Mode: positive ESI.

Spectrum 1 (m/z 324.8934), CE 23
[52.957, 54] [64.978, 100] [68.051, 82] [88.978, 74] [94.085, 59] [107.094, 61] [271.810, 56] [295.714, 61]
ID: Likely inorganic or metal-containing ion. Retention time: 24.4 min.

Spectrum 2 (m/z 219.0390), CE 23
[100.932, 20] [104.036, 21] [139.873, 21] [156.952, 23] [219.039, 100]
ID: Likely inorganic or metal-containing ion. Retention time: 24.8 min.

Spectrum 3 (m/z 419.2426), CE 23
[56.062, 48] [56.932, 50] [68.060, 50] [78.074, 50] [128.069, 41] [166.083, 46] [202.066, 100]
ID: Ion formula probably C24H35O6+. Another ion of the same compound would help confirm this. Much of the strong signal is not assigned to this ion. The spectrum may be mixed. Retention time: 24.9 min.

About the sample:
Species: Homo sapiens
MS platform: Thermo Orbitrap Exploris 240
Sample metadata: treatment: HCMV infection (TB40/E-GFP); strain: HFF-hTERT fibroblasts; time: 24 hours post infection; material: cultured fibroblast cells; sample source: Primary human fibroblast cells (HFF)
Study: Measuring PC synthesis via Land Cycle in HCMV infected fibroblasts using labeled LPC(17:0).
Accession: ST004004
